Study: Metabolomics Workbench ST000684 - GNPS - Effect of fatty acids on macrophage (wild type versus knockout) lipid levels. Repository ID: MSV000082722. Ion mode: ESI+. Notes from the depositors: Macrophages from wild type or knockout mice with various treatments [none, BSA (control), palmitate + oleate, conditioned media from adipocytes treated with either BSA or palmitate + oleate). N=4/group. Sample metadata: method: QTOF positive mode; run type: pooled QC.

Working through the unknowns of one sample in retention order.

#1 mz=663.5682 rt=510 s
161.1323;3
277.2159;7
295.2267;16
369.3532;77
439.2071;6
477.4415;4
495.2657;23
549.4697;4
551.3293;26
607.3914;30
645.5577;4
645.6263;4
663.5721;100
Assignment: Likely formula C45H74O3 ([M+H]+, ion C45H75O3+).

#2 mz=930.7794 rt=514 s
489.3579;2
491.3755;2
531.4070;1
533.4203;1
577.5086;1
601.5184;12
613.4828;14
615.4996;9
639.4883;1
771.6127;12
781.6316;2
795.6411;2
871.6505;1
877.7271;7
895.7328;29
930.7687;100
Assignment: Likely formula C57H100O8 ([M+NH4]+, ion C57H104NO8+). Confidence 0.94.
Annotated peaks: 930.7687: C57H104NO8+ precursor; 895.7328: C57H99O7+; 877.7271: C57H97O6+; 771.6127: C48H83O7+; 615.4996: C39H67O5+; 613.4828: C39H65O5+; 601.5184: C39H69O4+; 533.4203: C33H57O5+; 489.3579: C30H49O5+

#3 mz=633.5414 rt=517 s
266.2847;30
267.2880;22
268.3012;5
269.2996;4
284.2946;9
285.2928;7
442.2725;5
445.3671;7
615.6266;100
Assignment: Best ion formula, uncertain: C38H74NaO5+. This ion alone may not settle the call.

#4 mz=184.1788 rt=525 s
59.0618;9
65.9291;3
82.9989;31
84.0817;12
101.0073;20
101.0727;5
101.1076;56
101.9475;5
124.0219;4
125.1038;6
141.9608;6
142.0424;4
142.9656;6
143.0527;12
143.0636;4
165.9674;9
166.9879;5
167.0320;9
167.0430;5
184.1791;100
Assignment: Best ion formula, uncertain: C10H22N3+.

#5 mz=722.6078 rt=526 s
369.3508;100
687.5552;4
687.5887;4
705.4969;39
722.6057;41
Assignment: Likely the lipid CE 20:4;O2 (C47H76O4, [M+NH4]+). A better scan would help confirm this. Confidence 0.86.
Annotated peaks: 722.6057: C47H80NO4+ precursor; 369.3508: C27H45+

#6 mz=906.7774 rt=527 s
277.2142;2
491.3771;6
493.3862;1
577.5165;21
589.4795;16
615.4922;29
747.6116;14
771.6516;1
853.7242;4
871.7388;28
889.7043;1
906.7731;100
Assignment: Composition C55H104NO8+; not identified further. Confidence 0.99.
Annotated peaks: 906.7731: C55H104NO8+ precursor; 871.7388: C55H99O7+; 853.7242: C55H97O6+; 747.6116: C46H83O7+; 589.4795: C37H65O5+; 577.5165: C37H69O4+; 493.3862: C30H53O5+; 491.3771: C33H49NO2+•; 277.2142: C18H29O2+

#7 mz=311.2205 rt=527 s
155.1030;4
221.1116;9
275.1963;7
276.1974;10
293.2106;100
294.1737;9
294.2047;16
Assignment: A weak lead: FA 18:3;O2, C18H30O4, [M+H]+. A better scan would help confirm this. Confidence 0.53.
Annotated peaks: 293.2106: C18H29O3+

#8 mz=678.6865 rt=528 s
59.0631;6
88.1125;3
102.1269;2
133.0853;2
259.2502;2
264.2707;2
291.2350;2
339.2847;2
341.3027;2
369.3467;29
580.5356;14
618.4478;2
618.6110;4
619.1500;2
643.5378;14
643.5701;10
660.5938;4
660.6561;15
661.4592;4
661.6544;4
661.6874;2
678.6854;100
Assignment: By mass alone: 102.1269 C6H16N+, 88.1125 C5H14N+. No confident formula. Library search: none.

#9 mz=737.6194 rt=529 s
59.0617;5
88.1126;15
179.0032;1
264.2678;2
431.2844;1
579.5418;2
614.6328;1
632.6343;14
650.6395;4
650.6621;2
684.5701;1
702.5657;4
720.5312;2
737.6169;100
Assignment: Best ion formula, uncertain: C47H81N2O4+. This ion alone may not settle the call.

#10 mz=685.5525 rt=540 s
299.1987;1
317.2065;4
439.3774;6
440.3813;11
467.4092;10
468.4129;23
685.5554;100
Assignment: Best ion formula, uncertain: C45H74NaO3+. This ion alone may not settle the call.

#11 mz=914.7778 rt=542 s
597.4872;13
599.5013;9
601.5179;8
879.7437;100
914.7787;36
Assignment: Best ion formula, uncertain: C57H104NO7+.
Annotated peaks: 914.7787: C57H104NO7+ precursor; 879.7437: C57H99O6+; 601.5179: C39H69O4+; 599.5013: C39H67O4+; 597.4872: C39H65O4+

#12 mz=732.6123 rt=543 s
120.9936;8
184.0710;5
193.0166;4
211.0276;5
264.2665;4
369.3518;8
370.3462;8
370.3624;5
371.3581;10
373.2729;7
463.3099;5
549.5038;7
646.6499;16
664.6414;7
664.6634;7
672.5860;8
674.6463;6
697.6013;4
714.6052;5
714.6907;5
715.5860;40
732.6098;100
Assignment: Best ion formula, uncertain: C45H82NO6+.

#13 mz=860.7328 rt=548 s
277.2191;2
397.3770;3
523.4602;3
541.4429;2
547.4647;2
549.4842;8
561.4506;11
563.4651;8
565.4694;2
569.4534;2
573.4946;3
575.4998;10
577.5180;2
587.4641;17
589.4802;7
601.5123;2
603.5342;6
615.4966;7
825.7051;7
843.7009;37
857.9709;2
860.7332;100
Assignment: Best ion formula, uncertain: C53H98NO7+.
Annotated peaks: 860.7332: C53H98NO7+ precursor; 843.7009: C53H95O7+; 615.4966: C39H67O5+; 603.5342: C39H71O4+; 589.4802: C37H65O5+; 587.4641: C37H63O5+; 577.5180: C37H69O4+; 575.4998: C37H67O4+; 563.4651: C35H63O5+; 561.4506: C35H61O5+; 549.4842: C35H65O4+; 541.4429: C32H61O6+

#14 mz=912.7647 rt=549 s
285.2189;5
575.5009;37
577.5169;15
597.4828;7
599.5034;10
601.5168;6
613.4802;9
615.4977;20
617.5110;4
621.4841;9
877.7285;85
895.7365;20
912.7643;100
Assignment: Best ion formula, uncertain: C57H102NO7+.
Annotated peaks: 912.7643: C57H102NO7+ precursor; 895.7365: C57H99O7+; 877.7285: C57H97O6+; 617.5110: C39H69O5+; 615.4977: C39H67O5+; 613.4802: C39H65O5+; 601.5168: C39H69O4+; 599.5034: C39H67O4+; 577.5169: C37H69O4+; 575.5009: C37H67O4+

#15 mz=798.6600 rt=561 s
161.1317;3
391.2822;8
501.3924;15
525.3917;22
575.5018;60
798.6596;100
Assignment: Best ion formula, uncertain: C50H88NO6+.
Annotated peaks: 798.6596: C50H88NO6+ precursor; 575.5018: C37H67O4+; 525.3917: C34H53O4+; 501.3924: C32H53O4+; 391.2822: C24H39O4+; 161.1317: C12H17+
